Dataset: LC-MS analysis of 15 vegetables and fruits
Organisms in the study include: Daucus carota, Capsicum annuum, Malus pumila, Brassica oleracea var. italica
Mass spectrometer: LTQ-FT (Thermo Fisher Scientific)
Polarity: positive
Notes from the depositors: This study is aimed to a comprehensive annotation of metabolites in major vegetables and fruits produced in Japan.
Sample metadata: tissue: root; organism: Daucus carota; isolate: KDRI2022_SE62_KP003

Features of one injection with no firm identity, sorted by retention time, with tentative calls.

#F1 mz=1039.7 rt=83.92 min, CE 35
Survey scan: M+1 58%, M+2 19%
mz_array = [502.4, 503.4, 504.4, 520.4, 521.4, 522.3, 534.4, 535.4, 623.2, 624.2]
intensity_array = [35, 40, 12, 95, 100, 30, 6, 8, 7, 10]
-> Best ion formula, uncertain: C52H101N2O14P2+. This spectrum alone may not be enough to confirm it.

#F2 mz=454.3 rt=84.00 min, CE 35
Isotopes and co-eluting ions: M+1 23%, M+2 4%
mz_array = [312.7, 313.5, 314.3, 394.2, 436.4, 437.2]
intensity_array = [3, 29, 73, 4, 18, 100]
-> Best ion formula, uncertain: C21H45NO7P+. This spectrum alone may not be enough to confirm it.

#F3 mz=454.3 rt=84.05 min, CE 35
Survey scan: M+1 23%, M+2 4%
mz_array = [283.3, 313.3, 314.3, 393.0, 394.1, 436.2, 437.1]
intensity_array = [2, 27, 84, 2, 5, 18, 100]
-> Best ion formula, uncertain: C21H45NO7P+. This spectrum alone may not be enough to confirm it.

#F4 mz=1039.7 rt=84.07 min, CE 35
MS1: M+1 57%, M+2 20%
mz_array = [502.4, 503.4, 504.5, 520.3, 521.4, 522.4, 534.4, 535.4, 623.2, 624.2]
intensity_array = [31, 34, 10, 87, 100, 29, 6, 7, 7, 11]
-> Best ion formula, uncertain: C52H101N2O14P2+. This spectrum alone may not be enough to confirm it.

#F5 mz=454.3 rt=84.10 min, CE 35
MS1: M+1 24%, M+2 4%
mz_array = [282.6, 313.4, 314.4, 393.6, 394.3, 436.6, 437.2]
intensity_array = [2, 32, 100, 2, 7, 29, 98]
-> Best ion formula, uncertain: C21H45NO7P+. This spectrum alone may not be enough to confirm it.

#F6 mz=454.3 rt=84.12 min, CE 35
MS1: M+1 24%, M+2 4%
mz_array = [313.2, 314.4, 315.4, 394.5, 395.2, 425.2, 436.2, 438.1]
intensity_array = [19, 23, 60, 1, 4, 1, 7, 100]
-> Best ion formula, uncertain: C21H45NO7P+. This spectrum alone may not be enough to confirm it.

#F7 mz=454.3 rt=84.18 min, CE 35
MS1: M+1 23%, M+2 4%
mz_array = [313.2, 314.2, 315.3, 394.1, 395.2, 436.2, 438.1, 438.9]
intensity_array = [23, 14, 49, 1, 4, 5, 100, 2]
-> Best ion formula, uncertain: C21H45NO7P+. This spectrum alone may not be enough to confirm it.

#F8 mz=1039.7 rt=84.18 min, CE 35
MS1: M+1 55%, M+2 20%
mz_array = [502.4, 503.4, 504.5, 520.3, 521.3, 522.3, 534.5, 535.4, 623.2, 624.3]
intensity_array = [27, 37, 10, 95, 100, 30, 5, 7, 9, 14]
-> Best ion formula, uncertain: C52H101N2O14P2+. This spectrum alone may not be enough to confirm it.

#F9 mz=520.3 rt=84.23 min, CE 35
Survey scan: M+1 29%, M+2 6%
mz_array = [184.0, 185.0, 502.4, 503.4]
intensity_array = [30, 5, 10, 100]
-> Best ion formula, uncertain: C26H51NO7P+. This spectrum alone may not be enough to confirm it.

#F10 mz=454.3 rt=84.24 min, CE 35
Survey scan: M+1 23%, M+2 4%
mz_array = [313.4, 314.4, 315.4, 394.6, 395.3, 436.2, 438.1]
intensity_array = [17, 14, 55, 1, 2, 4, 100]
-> Best ion formula, uncertain: C21H45NO7P+. This spectrum alone may not be enough to confirm it.

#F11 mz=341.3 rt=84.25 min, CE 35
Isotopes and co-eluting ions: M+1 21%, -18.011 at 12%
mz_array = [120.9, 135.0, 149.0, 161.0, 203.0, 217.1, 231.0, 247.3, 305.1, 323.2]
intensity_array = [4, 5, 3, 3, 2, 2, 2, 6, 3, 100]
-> Best ion formula, uncertain: C23H33O2+. This spectrum alone may not be enough to confirm it.

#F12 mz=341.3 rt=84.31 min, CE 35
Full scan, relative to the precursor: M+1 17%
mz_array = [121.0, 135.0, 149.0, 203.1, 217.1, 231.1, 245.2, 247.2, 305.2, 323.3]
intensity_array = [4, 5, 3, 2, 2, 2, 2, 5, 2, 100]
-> Best ion formula, uncertain: C23H33O2+. This spectrum alone may not be enough to confirm it.

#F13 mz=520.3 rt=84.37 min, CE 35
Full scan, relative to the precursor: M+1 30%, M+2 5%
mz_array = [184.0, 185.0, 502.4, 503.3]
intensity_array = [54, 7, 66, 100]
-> Best ion formula, uncertain: C26H51NO7P+. This spectrum alone may not be enough to confirm it.

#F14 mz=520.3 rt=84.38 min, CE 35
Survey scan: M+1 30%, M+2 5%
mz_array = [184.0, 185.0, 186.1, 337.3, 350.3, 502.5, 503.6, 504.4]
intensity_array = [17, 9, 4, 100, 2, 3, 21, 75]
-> Best ion formula, uncertain: C26H51NO7P+. This spectrum alone may not be enough to confirm it.

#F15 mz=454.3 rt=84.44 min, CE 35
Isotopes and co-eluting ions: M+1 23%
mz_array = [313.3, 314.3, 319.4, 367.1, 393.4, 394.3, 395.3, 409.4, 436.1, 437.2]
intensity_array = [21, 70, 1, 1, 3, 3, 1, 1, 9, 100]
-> Best ion formula, uncertain: C21H45NO7P+. This spectrum alone may not be enough to confirm it.

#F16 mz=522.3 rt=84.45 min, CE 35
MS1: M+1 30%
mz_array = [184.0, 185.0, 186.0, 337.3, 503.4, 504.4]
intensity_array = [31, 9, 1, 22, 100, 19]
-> Best ion formula, uncertain: C24H45NO9P+. This spectrum alone may not be enough to confirm it.

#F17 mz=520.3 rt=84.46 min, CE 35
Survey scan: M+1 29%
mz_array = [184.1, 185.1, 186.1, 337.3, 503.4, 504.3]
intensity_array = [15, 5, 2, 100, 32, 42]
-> Best ion formula, uncertain: C26H51NO7P+. This spectrum alone may not be enough to confirm it.

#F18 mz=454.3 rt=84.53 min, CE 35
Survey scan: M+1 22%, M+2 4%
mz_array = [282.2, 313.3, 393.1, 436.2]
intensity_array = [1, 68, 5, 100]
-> Best ion formula, uncertain: C21H45NO7P+. This spectrum alone may not be enough to confirm it.

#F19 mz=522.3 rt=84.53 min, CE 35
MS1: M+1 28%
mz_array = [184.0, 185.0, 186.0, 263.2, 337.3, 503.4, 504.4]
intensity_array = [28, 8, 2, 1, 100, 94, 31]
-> Best ion formula, uncertain: C24H45NO9P+. This spectrum alone may not be enough to confirm it.

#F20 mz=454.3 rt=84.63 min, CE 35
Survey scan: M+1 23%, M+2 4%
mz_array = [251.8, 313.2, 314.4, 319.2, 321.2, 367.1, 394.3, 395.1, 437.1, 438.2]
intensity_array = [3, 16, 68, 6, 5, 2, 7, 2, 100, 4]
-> Best ion formula, uncertain: C21H45NO7P+. This spectrum alone may not be enough to confirm it.

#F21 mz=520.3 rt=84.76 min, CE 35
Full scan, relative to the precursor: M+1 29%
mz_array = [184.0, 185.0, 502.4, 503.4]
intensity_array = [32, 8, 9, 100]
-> Best ion formula, uncertain: C26H51NO7P+. This spectrum alone may not be enough to confirm it.

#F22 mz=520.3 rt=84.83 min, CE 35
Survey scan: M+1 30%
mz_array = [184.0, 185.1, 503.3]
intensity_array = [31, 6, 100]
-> Best ion formula, uncertain: C26H51NO7P+. This spectrum alone may not be enough to confirm it.

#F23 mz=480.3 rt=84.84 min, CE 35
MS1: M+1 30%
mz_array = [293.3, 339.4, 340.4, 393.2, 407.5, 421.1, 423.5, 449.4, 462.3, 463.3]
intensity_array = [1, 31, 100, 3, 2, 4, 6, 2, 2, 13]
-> Best ion formula, uncertain: C23H47NO7P+. This spectrum alone may not be enough to confirm it.

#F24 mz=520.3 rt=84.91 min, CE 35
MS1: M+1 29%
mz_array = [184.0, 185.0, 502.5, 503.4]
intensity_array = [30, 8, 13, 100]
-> Best ion formula, uncertain: C26H51NO7P+. This spectrum alone may not be enough to confirm it.

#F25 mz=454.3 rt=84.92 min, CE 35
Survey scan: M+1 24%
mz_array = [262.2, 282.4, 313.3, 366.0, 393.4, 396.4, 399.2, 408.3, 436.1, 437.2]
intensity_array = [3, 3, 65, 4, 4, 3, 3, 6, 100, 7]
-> Best ion formula, uncertain: C21H45NO7P+. This spectrum alone may not be enough to confirm it.

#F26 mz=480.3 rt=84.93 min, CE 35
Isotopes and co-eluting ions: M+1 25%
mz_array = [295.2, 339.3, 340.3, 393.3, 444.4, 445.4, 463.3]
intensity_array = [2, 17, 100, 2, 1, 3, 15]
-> Best ion formula, uncertain: C23H47NO7P+. This spectrum alone may not be enough to confirm it.

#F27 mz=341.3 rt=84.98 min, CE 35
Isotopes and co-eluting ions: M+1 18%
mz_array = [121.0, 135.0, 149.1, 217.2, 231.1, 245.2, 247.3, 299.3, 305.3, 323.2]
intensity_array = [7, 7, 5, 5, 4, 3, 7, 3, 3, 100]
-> Best ion formula, uncertain: C23H33O2+. This spectrum alone may not be enough to confirm it.

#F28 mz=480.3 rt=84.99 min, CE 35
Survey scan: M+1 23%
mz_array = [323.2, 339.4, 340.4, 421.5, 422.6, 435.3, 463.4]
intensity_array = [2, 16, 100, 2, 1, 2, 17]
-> Best ion formula, uncertain: C23H47NO7P+. This spectrum alone may not be enough to confirm it.

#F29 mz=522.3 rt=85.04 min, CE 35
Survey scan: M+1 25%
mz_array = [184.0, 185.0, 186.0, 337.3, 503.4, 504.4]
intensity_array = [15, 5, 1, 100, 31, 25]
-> Best ion formula, uncertain: C24H45NO9P+. This spectrum alone may not be enough to confirm it.

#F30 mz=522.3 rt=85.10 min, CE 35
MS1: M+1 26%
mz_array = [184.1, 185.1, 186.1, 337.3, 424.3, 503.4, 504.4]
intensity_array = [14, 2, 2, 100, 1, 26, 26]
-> Best ion formula, uncertain: C24H45NO9P+. This spectrum alone may not be enough to confirm it.

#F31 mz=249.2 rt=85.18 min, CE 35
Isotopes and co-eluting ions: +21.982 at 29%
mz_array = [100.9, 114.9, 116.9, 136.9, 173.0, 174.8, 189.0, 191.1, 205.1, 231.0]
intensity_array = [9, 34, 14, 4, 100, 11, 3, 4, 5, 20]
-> Best ion formula, uncertain: C13H29O4+. This spectrum alone may not be enough to confirm it.

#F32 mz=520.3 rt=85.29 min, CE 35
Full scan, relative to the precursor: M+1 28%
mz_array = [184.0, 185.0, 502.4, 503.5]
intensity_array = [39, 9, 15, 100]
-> Best ion formula, uncertain: C26H51NO7P+. This spectrum alone may not be enough to confirm it.

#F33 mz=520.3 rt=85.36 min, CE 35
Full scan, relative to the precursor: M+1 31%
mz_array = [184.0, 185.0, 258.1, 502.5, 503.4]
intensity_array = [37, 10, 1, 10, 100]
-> Best ion formula, uncertain: C26H51NO7P+. This spectrum alone may not be enough to confirm it.

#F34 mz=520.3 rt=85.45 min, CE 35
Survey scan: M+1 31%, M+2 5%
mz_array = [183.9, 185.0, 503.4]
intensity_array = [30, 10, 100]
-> Best ion formula, uncertain: C26H51NO7P+. This spectrum alone may not be enough to confirm it.
